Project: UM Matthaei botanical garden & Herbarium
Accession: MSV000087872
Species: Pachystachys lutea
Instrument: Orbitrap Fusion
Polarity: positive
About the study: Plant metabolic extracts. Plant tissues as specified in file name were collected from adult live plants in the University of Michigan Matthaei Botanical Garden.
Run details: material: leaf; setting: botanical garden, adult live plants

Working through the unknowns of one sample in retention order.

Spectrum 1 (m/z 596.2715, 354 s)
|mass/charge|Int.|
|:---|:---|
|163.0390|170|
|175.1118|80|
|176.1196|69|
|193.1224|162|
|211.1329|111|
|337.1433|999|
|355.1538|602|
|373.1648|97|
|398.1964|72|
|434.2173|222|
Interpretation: Likely formula C29H41NO12 ([M+H]+, ion C29H42NO12+).
Fragment ions: 163.0390 = C9H7O3+; 175.1118 = C12H15O+; 193.1224 = C12H17O2+; 211.1329 = C12H19O3+; 355.1538 = C21H23O5+; 373.1648 = C21H25O6+; 398.1964 = C23H28NO5+ (C6H14O7 lost); 434.2173 = C23H32NO7+ (C6H10O5 lost)

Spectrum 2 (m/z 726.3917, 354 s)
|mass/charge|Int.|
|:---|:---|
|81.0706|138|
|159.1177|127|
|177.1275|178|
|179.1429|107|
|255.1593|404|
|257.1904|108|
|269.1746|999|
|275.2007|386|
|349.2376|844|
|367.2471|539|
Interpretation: Likely formula C33H56O16 ([M+NH4]+, ion C33H60NO16+). This scan alone may not settle the call.
Fragment ions: 81.0706 = C6H9+; 159.1177 = C12H15+; 177.1275 = C12H17O+; 179.1429 = C12H19O+; 255.1593 = C14H23O4+; 257.1904 = C18H25O+; 269.1746 = C15H25O4+; 275.2007 = C18H27O2+; 349.2376 = C21H33O4+; 367.2471 = C21H35O5+

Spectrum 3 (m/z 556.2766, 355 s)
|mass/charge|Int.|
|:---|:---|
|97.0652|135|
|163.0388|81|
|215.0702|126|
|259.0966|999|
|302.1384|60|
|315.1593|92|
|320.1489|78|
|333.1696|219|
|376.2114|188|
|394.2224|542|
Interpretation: Losses from the precursor: C6H10O5 to 394.2224. Candidate ion formulas, none certain: C27H42NO11+ 0.64. The first would be C27H38O11 as [M+NH4]+. Under C27H42NO11+: fragment formulas: 394.2224 C21H32NO6+, 376.2114 C21H30NO5+, 333.1696 C19H25O5+, 320.1489 C17H22NO5+, 315.1593 C19H23O4+, 302.1384 C17H20NO4+, 259.0966 C15H15O4+, 215.0702 C13H11O3+, 163.0388 C9H7O3+, 97.0652 C6H9O+. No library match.

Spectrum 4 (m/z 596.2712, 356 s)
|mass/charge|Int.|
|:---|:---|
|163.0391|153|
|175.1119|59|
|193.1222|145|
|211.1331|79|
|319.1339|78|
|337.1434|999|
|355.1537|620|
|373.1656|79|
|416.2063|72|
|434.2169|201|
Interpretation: Likely formula C29H41NO12 ([M+H]+, ion C29H42NO12+).
Fragment ions: 163.0391 = C9H7O3+; 175.1119 = C12H15O+; 193.1222 = C12H17O2+; 211.1331 = C12H19O3+; 319.1339 = C21H19O3+; 355.1537 = C21H23O5+; 373.1656 = C21H25O6+; 416.2063 = C23H30NO6+ (C6H12O6 lost); 434.2169 = C23H32NO7+ (C6H10O5 lost)

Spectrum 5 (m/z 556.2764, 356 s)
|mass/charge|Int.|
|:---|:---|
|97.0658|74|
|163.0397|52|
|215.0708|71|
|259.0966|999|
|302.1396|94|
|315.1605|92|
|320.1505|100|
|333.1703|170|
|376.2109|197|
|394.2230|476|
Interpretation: Losses from the precursor: C6H10O5 to 394.2230. No confident formula. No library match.

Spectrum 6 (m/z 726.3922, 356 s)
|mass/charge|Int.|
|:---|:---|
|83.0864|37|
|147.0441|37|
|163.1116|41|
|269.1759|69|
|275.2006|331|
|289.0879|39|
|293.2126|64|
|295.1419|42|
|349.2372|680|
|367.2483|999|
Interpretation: Best ion formula, uncertain: C33H60NO16+.
Fragment ions: 163.1116 = C11H15O+; 269.1759 = C15H25O4+; 275.2006 = C18H27O2+; 293.2126 = C18H29O3+; 349.2372 = C21H33O4+; 367.2483 = C21H35O5+

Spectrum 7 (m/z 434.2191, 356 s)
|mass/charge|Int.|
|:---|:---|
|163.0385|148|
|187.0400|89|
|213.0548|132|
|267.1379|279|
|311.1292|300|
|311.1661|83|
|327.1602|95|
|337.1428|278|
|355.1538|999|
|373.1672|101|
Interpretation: Best ion formula, uncertain: C23H32NO7+.
Fragment ions: 163.0385 = C9H7O3+; 187.0400 = C11H7O3+; 213.0548 = C13H9O3+; 267.1379 = C18H19O2+ (C5H13NO5 lost); 327.1602 = C20H23O4+ (C3H9NO3 lost); 337.1428 = C21H21O4+ (C2H11NO3 lost); 355.1538 = C21H23O5+ (C2H9NO2 lost)

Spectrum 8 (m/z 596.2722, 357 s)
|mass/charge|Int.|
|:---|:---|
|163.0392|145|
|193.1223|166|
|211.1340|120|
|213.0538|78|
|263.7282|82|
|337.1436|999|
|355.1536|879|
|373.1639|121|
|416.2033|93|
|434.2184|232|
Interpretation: Likely formula C29H41NO12 ([M+H]+, ion C29H42NO12+).
Fragment ions: 163.0392 = C9H7O3+; 193.1223 = C12H17O2+; 211.1340 = C12H19O3+; 355.1536 = C21H23O5+; 373.1639 = C21H25O6+; 434.2184 = C23H32NO7+ (C6H10O5 lost)

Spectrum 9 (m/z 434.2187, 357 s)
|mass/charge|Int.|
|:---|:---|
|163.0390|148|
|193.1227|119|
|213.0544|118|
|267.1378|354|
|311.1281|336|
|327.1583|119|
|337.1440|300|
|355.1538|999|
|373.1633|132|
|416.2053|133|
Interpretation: Best ion formula, uncertain: C23H32NO7+.
Fragment ions: 163.0390 = C9H7O3+; 193.1227 = C12H17O2+; 213.0544 = C13H9O3+; 267.1378 = C18H19O2+ (C5H13NO5 lost); 327.1583 = C20H23O4+ (C3H9NO3 lost); 337.1440 = C21H21O4+ (C2H11NO3 lost); 355.1538 = C21H23O5+ (C2H9NO2 lost)

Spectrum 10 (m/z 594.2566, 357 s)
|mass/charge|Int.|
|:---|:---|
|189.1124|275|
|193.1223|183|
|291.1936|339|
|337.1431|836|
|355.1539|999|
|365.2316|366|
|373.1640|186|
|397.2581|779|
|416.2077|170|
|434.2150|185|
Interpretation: Best ion formula, uncertain: C29H40NO12+. This scan alone may not settle the call.
Fragment ions: 189.1124 = C9H17O4+; 193.1223 = C12H17O2+; 337.1431 = C21H21O4+; 355.1539 = C21H23O5+; 365.2316 = C21H33O5+; 373.1640 = C21H25O6+; 416.2077 = C23H30NO6+ (C6H10O6 lost); 434.2150 = C20H34O10+•

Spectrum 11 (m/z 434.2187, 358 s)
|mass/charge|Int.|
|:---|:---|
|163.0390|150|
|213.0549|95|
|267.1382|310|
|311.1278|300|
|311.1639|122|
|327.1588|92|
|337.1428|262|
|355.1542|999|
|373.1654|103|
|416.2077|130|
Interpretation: Best ion formula, uncertain: C23H32NO7+.
Fragment ions: 163.0390 = C9H7O3+; 213.0549 = C13H9O3+; 267.1382 = C18H19O2+ (C5H13NO5 lost); 311.1639 = C20H23O3+ (C3H9NO4 lost); 327.1588 = C20H23O4+ (C3H9NO3 lost); 337.1428 = C21H21O4+ (C2H11NO3 lost); 355.1542 = C21H23O5+ (C2H9NO2 lost); 373.1654 = C21H25O6+ (C2H7NO lost); 416.2077 = C23H30NO6+ (H2O lost)

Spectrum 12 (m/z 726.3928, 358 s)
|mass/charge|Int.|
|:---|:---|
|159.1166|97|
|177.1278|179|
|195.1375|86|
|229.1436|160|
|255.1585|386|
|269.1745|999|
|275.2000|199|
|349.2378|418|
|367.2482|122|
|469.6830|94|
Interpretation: Best ion formula, uncertain: C33H60NO16+. This scan alone may not settle the call.
Fragment ions: 159.1166 = C12H15+; 177.1278 = C12H17O+; 195.1375 = C12H19O2+; 229.1436 = C12H21O4+; 255.1585 = C14H23O4+; 269.1745 = C15H25O4+; 275.2000 = C18H27O2+; 349.2378 = C21H33O4+; 367.2482 = C21H35O5+

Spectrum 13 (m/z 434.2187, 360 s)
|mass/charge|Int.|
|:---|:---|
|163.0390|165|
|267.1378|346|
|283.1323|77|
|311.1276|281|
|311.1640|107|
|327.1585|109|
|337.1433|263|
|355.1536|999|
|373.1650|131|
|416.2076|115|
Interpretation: Best ion formula, uncertain: C23H32NO7+.
Fragment ions: 163.0390 = C9H7O3+; 267.1378 = C18H19O2+ (C5H13NO5 lost); 283.1323 = C18H19O3+ (C5H13NO4 lost); 311.1640 = C20H23O3+ (C3H9NO4 lost); 327.1585 = C20H23O4+ (C3H9NO3 lost); 337.1433 = C21H21O4+ (C2H11NO3 lost); 355.1536 = C21H23O5+ (C2H9NO2 lost); 373.1650 = C21H25O6+ (C2H7NO lost); 416.2076 = C23H30NO6+ (H2O lost)

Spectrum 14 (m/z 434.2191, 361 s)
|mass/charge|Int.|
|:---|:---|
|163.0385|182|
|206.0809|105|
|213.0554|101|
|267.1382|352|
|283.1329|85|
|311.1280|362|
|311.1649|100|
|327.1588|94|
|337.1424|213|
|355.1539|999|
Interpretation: Best ion formula, uncertain: C23H32NO7+.
Fragment ions: 163.0385 = C9H7O3+; 206.0809 = C11H12NO3+; 213.0554 = C13H9O3+; 267.1382 = C18H19O2+ (C5H13NO5 lost); 283.1329 = C18H19O3+ (C5H13NO4 lost); 311.1649 = C20H23O3+ (C3H9NO4 lost); 327.1588 = C20H23O4+ (C3H9NO3 lost); 355.1539 = C21H23O5+ (C2H9NO2 lost)

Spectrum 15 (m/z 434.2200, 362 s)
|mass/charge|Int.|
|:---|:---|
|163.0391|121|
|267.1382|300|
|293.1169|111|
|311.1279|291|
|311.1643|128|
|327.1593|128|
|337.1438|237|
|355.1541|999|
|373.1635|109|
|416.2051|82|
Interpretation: Best ion formula, uncertain: C23H32NO7+.
Fragment ions: 163.0391 = C9H7O3+; 267.1382 = C18H19O2+ (C5H13NO5 lost); 311.1643 = C20H23O3+ (C3H9NO4 lost); 327.1593 = C20H23O4+ (C3H9NO3 lost); 337.1438 = C21H21O4+ (C2H11NO3 lost); 355.1541 = C21H23O5+ (C2H9NO2 lost); 373.1635 = C21H25O6+ (C2H7NO lost)

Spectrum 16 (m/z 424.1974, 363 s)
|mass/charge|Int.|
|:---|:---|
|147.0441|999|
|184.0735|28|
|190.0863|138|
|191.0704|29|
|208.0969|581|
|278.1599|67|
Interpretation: Best ion formula, uncertain: C21H30NO8+. This ion alone may not settle the call.
Fragment ions: 147.0441 = C9H7O2+; 190.0863 = C11H12NO2+; 208.0969 = C11H14NO3+; 278.1599 = C12H24NO6+ (C9H6O2 lost)

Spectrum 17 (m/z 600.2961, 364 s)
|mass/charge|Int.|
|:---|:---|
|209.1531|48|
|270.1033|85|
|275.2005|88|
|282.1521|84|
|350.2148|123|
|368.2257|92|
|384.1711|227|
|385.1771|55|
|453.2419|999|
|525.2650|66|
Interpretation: Best ion formula, uncertain: C28H46N3O9S+. This ion alone may not settle the call.
Fragment ions: 209.1531 = C13H21O2+; 270.1033 = C18H12N3+; 275.2005 = C18H27O2+; 282.1521 = C15H24NO2S+; 350.2148 = C20H32NO2S+; 368.2257 = C20H34NO3S+; 384.1711 = C18H28N2O5S+•; 453.2419 = C23H37N2O5S+ (C5H9NO4 lost); 525.2650 = C26H41N2O7S+ (C2H5NO2 lost)

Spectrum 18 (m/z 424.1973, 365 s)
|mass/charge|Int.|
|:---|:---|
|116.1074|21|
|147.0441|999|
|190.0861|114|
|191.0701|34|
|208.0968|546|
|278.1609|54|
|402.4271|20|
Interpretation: Best ion formula, uncertain: C21H30NO8+. This ion alone may not settle the call.
Fragment ions: 147.0441 = C9H7O2+; 190.0861 = C11H12NO2+; 208.0968 = C11H14NO3+; 278.1609 = C12H24NO6+ (C9H6O2 lost)

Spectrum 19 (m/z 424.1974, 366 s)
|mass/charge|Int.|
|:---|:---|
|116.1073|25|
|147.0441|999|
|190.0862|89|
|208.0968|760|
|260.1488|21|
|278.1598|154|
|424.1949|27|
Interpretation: Best ion formula, uncertain: C21H30NO8+. This ion alone may not settle the call.
Fragment ions: 147.0441 = C9H7O2+; 190.0862 = C11H12NO2+; 208.0968 = C11H14NO3+; 278.1598 = C12H24NO6+ (C9H6O2 lost); 424.1949 = C21H30NO8+ (precursor)

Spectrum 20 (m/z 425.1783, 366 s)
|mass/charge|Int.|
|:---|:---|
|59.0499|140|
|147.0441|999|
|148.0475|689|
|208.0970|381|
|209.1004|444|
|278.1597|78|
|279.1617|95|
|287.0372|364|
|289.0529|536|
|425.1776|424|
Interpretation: Best ion formula, uncertain: C19H30NaO9+.
Fragment ions: 59.0499 = C3H7O+; 147.0441 = C9H7O2+; 287.0372 = C9H12NaO9+ (C10H18 lost); 289.0529 = C9H14NaO9+ (C10H16 lost); 425.1776 = C19H30NaO9+ (precursor)

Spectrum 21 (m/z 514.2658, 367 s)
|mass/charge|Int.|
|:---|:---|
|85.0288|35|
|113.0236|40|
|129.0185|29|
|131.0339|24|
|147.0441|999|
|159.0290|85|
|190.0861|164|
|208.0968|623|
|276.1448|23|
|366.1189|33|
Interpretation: Candidate ion formulas, none certain: C25H40NO10+ 0.84. The first would be C25H36O10 as [M+NH4]+. Under C25H40NO10+: main product ions: 208.0968 C11H14NO3+, 190.0861 C11H12NO2+, 159.0290 C6H7O5+, 147.0441 C9H7O2+. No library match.

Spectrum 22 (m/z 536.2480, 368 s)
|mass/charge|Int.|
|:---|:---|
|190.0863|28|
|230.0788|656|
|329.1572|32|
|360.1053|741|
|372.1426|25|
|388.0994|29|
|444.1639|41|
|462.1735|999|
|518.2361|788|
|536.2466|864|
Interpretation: Candidate ion formulas, none certain: C25H39NNaO10+ 0.52. The first would be C25H39NO10 as [M+Na]+. Under C25H39NNaO10+: fragment formulas: 518.2361 C25H37NNaO9+, 462.1735 C21H29NNaO9+, 360.1053 C16H19NNaO7+, 230.0788 C11H13NNaO3+. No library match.

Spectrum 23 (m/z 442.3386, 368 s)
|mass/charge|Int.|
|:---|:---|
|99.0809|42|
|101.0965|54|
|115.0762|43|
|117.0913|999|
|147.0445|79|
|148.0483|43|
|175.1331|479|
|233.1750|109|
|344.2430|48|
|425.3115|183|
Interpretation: Likely PPG (7), CC(O)COC(C)COC(C)COC(C)COC(C)COC(C)COC(C)CO (C21H44O8, [M+NH4]+). Likely class: Organooxygen compounds.
Fragment ions: 99.0809 = C6H11O+; 101.0965 = C6H13O+; 115.0762 = C6H11O2+; 117.0913 = C6H13O2+; 147.0445 = C9H7O2+; 175.1331 = C9H19O3+; 233.1750 = C12H25O4+; 344.2430 = C18H34NO5+ (C3H14O3 lost); 425.3115 = C21H45O8+ (NH3 lost)
Candidates for C21H44O8 [M+NH4]+, with the chance of each: PPG (7), CC(O)COC(C)COC(C)COC(C)COC(C)COC(C)COC(C)CO (0.75); CC(O)COCC(C)OCC(C)OCC(C)OCC(C)OCC(C)OCC(C)O (0.04); not listed (0.21)

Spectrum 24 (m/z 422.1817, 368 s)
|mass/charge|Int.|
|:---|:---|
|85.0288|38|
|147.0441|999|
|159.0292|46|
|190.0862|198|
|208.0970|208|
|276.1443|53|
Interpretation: Candidate ion formulas, none certain: C21H28NO8+ 0.85. The first would be C21H24O8 as [M+NH4]+. Under C21H28NO8+: peaks explained: 276.1443 C12H22NO6+, 208.0970 C11H14NO3+, 190.0862 C11H12NO2+, 159.0292 C6H7O5+, 147.0441 C9H7O2+. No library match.

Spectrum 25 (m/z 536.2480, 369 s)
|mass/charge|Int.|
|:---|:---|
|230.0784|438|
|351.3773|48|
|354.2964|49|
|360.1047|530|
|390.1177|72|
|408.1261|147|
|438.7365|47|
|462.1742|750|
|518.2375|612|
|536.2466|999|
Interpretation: Losses from the precursor: H2O to 518.2375. Candidate ion formulas, none certain: C25H39NNaO10+ 0.64. The first would be C25H39NO10 as [M+Na]+. Under C25H39NNaO10+: fragment formulas: 518.2375 C25H37NNaO9+, 462.1742 C21H29NNaO9+, 408.1261 C17H23NNaO9+, 390.1177 C17H21NNaO8+, 360.1047 C16H19NNaO7+, 230.0784 C11H13NNaO3+. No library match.

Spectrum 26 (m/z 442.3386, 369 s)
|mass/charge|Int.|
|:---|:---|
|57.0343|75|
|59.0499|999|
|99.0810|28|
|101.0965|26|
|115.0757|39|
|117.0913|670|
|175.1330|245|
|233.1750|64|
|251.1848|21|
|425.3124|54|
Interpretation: Likely PPG (7), CC(O)COC(C)COC(C)COC(C)COC(C)COC(C)COC(C)CO (C21H44O8, [M+NH4]+).
Fragment ions: 57.0343 = C3H5O+; 59.0499 = C3H7O+; 117.0913 = C6H13O2+; 175.1330 = C9H19O3+; 233.1750 = C12H25O4+; 425.3124 = C21H45O8+ (NH3 lost)
Candidates for C21H44O8 [M+NH4]+, with the chance of each: PPG (7), CC(O)COC(C)COC(C)COC(C)COC(C)COC(C)COC(C)CO (0.86); CC(O)COCC(C)OCC(C)OCC(C)OCC(C)OCC(C)OCC(C)O (0.03); not listed (0.11)

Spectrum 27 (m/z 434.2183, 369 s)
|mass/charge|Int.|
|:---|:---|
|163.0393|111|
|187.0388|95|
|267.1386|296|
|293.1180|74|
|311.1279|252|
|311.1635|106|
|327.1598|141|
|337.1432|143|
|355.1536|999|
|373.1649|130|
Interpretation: Best ion formula, uncertain: C23H32NO7+.
Fragment ions: 163.0393 = C9H7O3+; 187.0388 = C11H7O3+; 267.1386 = C18H19O2+ (C5H13NO5 lost); 311.1635 = C20H23O3+ (C3H9NO4 lost); 327.1598 = C20H23O4+ (C3H9NO3 lost); 337.1432 = C21H21O4+ (C2H11NO3 lost); 355.1536 = C21H23O5+ (C2H9NO2 lost); 373.1649 = C21H25O6+ (C2H7NO lost)

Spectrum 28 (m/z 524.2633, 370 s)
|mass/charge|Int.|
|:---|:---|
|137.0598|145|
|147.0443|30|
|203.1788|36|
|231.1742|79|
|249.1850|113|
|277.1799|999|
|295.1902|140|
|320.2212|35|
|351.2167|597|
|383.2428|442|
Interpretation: Losses from the precursor: C2H8NO4P to 383.2428. Candidate ion formulas, none certain: C30H38NO7+ 0.18. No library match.

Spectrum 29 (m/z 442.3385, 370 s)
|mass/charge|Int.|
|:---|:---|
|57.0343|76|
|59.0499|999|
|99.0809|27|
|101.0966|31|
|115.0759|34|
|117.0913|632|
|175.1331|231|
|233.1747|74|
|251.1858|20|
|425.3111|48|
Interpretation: Likely PPG (7), CC(O)COC(C)COC(C)COC(C)COC(C)COC(C)COC(C)CO (C21H44O8, [M+NH4]+). Likely class: Organooxygen compounds.
Fragment ions: 57.0343 = C3H5O+; 59.0499 = C3H7O+; 117.0913 = C6H13O2+; 175.1331 = C9H19O3+; 233.1747 = C12H25O4+; 425.3111 = C21H45O8+ (NH3 lost)
Candidates for C21H44O8 [M+NH4]+, with the chance of each: PPG (7), CC(O)COC(C)COC(C)COC(C)COC(C)COC(C)COC(C)CO (0.86); CC(O)COCC(C)OCC(C)OCC(C)OCC(C)OCC(C)OCC(C)O (0.03); not listed (0.11)

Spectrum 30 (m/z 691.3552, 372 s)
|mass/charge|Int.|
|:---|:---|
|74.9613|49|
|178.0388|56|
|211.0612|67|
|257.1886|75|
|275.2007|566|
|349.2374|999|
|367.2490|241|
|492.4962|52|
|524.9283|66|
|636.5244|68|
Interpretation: Likely formula C33H54O15 ([M+H]+, ion C33H55O15+). Likely class: Fatty Acyls.
Fragment ions: 211.0612 = C10H11O5+; 275.2007 = C18H27O2+; 349.2374 = C21H33O4+; 367.2490 = C21H35O5+
